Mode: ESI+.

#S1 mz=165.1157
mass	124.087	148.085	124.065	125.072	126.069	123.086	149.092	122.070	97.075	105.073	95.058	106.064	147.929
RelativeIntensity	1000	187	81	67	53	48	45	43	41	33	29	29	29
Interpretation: Ion formula C8H13N4+; adduct and structure open. A better scan would help confirm this. Retention time: 596 s.
Peak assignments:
m/z 124.087 C6H10N3+ (C2H3N lost)
m/z 122.070 C6H8N3+ (C2H5N lost)
m/z 97.075 C5H9N2+ (C3H4N2 lost)

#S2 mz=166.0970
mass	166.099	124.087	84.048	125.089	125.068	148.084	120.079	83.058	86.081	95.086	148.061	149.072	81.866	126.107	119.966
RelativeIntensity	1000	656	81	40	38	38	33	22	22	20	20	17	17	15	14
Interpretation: Ion C8H12N3O+, likely [M+H]+ of C8H11N3O; structure open. A better scan would help confirm this. Retention time: 570 s.
Possible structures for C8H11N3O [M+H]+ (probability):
CC(=O)Nc1cnc(C)nc1C (in silico): 7%
N-(2,5-dimethylpyrimidin-4-yl)acetamide, CC(=O)Nc1nc(C)ncc1C (in silico): 6%
N-(4,6-dimethylpyrimidin-2-yl)acetamide, CC(=O)Nc1nc(C)cc(C)n1: 5%
1-(4,6-dimethyl-1,3,5-triazin-2-yl)propan-2-one, CC(=O)Cc1nc(C)nc(C)n1: 5%
none of these: 77%
Peak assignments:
m/z 166.099 C8H12N3O+ (precursor)
m/z 124.087 C6H10N3+ (C2H2O lost)

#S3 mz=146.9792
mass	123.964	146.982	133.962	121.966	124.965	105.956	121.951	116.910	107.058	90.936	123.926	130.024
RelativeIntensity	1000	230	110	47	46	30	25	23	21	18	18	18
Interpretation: Reads as inorganic or metal-containing ion. Retention time: 599 s.

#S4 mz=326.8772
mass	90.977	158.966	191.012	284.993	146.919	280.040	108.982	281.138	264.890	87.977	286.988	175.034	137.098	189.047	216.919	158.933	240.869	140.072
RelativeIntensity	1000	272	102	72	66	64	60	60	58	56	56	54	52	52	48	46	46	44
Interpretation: Reads as inorganic or metal-containing ion. A better scan would help confirm this. Retention time: 597 s.

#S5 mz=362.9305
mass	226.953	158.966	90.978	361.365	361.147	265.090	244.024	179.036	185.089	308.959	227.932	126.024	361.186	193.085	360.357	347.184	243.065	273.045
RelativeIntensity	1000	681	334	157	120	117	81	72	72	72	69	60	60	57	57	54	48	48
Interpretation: Reads as inorganic or metal-containing ion. A better scan would help confirm this. Retention time: 572 s.

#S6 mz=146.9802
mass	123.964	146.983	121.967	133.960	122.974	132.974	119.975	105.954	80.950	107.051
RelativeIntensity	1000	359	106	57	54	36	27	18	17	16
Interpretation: Reads as inorganic or metal-containing ion. Retention time: 579 s.

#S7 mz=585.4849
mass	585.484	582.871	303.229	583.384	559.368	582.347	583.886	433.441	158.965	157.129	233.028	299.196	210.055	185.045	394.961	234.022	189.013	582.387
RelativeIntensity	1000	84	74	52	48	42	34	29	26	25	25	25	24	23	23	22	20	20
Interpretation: Best ion formula, uncertain: C36H66NaO4+. A better scan would help confirm this. Retention time: 604 s.

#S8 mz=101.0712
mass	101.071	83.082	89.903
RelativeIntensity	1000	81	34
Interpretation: Best ion formula, uncertain: C4H9N2O+. A better scan would help confirm this. Retention time: 590 s.

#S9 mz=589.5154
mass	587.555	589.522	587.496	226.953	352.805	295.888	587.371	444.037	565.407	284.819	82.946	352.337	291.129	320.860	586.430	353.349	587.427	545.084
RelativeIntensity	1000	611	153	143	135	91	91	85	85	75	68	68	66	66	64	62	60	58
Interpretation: Best ion formula, uncertain: C36H70NaO4+. This ion alone may not settle the call. Retention time: 566 s.

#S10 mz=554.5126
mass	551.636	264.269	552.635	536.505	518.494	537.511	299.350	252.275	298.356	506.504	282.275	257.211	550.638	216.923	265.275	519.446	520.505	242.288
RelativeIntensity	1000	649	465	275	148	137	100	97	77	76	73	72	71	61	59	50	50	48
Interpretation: Ion formula C34H68NO4+; adduct and structure open. Much of the strong signal is not assigned to this ion. Retention time: 563 s.

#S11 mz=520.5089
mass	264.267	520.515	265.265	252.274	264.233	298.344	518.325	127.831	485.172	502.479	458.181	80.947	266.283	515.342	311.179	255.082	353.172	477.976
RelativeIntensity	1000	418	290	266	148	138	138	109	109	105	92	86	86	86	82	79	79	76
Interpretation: Best ion formula, uncertain: C34H66NO2+. Retention time: 586 s.

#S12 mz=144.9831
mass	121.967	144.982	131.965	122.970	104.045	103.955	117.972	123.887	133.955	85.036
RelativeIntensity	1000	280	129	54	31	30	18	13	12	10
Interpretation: Best ion formula, uncertain: C5H2N2NaS+. A better scan would help confirm this. Much of the strong signal is not assigned to this ion. Retention time: 568 s.

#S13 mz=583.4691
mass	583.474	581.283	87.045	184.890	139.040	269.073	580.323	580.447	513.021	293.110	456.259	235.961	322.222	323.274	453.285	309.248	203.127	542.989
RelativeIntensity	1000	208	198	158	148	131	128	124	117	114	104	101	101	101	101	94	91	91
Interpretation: Ion formula C36H64NaO4+; adduct and structure open. This ion alone may not settle the call. Retention time: 580 s.

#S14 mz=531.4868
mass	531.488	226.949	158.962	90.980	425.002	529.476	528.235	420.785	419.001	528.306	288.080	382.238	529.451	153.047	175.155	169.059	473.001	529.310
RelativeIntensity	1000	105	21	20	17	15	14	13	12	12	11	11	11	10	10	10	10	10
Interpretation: Best ion formula, uncertain: C32H64N2NaO2+. This ion alone may not settle the call. Retention time: 574 s.

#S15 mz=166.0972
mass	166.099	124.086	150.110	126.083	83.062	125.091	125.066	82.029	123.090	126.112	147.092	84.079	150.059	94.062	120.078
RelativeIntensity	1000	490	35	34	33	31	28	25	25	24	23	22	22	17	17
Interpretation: Ion C8H12N3O+, likely [M+H]+ of C8H11N3O; structure open. Class: Organonitrogen compounds. A better scan would help confirm this. Retention time: 597 s.
Peak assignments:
m/z 166.099 C8H12N3O+ (precursor)
m/z 124.086 C6H10N3+ (C2H2O lost)
m/z 83.062 C4H7N2+ (C4H5NO lost)
m/z 82.029 C4H4NO+ (C4H8N2 lost)

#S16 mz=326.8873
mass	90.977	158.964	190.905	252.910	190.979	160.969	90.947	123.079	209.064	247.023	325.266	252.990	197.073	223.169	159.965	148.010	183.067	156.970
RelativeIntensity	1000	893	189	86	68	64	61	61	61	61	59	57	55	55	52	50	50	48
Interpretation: Reads as inorganic or metal-containing ion. Retention time: 581 s.

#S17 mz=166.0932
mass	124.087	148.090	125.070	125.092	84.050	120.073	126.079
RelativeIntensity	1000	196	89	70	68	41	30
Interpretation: Best ion formula, uncertain: C10H13O2+. What was isolated is the M+1 isotope of that ion. Retention time: 594 s.

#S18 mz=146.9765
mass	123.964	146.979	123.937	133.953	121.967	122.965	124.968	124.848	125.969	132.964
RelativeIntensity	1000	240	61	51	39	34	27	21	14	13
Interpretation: Reads as inorganic or metal-containing ion. Retention time: 584 s.

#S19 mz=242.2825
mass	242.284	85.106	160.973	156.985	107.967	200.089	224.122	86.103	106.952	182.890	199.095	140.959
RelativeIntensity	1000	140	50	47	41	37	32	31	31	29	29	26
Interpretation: Ion formula C16H36N+; adduct and structure open. A better scan would help confirm this. Retention time: 576 s.

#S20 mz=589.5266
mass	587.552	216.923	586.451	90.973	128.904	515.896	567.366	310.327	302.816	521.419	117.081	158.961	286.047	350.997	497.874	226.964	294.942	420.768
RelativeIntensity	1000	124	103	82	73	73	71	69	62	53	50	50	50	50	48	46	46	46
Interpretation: Best ion formula, uncertain: C38H69O4+. A better scan would help confirm this. Much of the strong signal is not assigned to this ion. Retention time: 565 s.

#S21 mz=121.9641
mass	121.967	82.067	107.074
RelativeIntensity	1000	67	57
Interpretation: Reads as inorganic or metal-containing ion. A better scan would help confirm this. Retention time: 580 s.

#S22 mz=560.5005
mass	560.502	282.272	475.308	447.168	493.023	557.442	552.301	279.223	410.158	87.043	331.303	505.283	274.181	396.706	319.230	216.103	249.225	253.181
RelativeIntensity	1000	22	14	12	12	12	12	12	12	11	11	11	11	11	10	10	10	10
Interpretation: Best ion formula, uncertain: C36H66NO3+. A better scan would help confirm this. Retention time: 585 s.

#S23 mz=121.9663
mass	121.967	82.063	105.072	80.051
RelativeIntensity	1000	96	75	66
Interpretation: Reads as inorganic or metal-containing ion. A better scan would help confirm this. Retention time: 592 s.

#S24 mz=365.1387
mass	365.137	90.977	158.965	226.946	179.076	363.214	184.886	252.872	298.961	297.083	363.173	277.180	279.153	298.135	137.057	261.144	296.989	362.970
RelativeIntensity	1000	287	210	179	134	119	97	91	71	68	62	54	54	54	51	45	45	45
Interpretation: Best ion formula, uncertain: C20H22NaO5+. A better scan would help confirm this. Retention time: 570 s.

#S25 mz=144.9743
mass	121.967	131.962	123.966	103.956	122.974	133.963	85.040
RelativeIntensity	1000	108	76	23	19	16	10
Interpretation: Reads as inorganic or metal-containing ion. A better scan would help confirm this. Retention time: 591 s.

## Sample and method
Sample origin: Homo sapiens
Acquired on: impact
Clinical group: healthy
Time: day 18
Method: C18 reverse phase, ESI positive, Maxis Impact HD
Material: feces
Extract: ethanol-water (9:1)
Data set: Malawi Legume Study
Tags: Stool, metabolomics
